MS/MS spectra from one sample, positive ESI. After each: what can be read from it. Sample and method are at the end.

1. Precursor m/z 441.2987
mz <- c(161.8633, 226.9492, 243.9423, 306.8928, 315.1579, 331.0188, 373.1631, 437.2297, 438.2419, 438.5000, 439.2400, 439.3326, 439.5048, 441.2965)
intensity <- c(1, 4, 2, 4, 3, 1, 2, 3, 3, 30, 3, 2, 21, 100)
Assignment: Ion formula probably C26H42NaO4+. It comes off at 10.6 min.

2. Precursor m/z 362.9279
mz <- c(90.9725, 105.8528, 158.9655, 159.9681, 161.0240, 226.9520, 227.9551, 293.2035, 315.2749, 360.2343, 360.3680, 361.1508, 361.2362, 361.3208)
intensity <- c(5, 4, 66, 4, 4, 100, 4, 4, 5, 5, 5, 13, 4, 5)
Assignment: Likely inorganic or metal-containing ion. Confidence 0.80. It comes off at 11.1 min.

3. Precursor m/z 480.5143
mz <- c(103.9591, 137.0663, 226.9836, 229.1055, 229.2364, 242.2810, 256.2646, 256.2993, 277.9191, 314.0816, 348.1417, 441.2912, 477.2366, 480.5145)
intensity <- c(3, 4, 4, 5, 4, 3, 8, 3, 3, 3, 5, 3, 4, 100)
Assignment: Ion formula probably C32H66NO+. It comes off at 11.2 min.

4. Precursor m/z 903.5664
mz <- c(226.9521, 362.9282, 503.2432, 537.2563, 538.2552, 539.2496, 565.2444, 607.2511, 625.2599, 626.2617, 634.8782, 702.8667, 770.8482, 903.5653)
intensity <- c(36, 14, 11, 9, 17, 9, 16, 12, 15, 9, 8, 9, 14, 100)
ion <- c(NA, NA, NA, "C30H37N2O7+", NA, NA, "C33H33N4O5+", "C35H35N4O6+", "C35H37N4O7+", NA, NA, NA, NA, "C55H75N4O7+ (precursor)")
Assignment: Ion C55H75N4O7+, likely [M+H]+ of C55H74N4O7; structure open. Likely class: Tetrapyrroles and derivatives. This scan alone may not settle the call. Confidence 0.76. It comes off at 11.6 min.
Possible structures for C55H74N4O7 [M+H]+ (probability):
- C=Cc1c(C)c2cc3nc(c4c5nc(cc6[nH]c(cc1[nH]2)c(C)c6CC)C(C)=C5C(=O)OC4(O)C(=O)OC)C(CCC(=O)OCC=C(C)CCCC(C)CCCC(C)CCCC(C)C)C3C, p=0.09
- CCC1=C(C)C2=NC1=CC1=C(C)C3=C(O)C(O)(C(=O)OC)C(=C4NC(=CC5=NC(=C2)C(C(C)=O)=C5C)C(C)C4CCC(=O)OCC=C(C)CCCC(C)CCCC(C)CCCC(C)C)C3=N1, p=0.03
- something else, p=0.88

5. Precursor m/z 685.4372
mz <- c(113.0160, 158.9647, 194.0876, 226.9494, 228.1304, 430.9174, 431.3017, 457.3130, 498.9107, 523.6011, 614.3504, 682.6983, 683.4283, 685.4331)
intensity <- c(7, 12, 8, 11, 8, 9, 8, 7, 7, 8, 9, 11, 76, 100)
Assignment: The ion is C42H63NaO4P+. This ion alone may not settle the call. It comes off at 11.7 min.

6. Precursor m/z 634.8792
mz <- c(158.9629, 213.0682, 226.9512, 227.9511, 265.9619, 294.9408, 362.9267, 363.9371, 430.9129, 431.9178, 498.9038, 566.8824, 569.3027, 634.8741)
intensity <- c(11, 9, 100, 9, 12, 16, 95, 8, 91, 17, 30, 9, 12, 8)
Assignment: Likely inorganic or metal-containing ion. Confidence 0.80. It comes off at 12.1 min.

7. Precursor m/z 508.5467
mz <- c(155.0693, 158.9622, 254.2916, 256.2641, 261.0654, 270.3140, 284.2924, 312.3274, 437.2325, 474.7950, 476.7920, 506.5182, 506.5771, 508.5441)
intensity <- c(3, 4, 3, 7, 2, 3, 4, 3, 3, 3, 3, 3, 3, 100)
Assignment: Ion formula probably C34H70NO+. This scan alone may not settle the call. It comes off at 12.2 min.

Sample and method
Organism: Cyanobacteria
Mass spectrometer: maXis
Preparation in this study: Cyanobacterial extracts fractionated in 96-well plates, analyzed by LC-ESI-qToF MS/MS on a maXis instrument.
Sample metadata: method: LC-ESI-qToF MS/MS, maXis
Project: Cyanobacteria
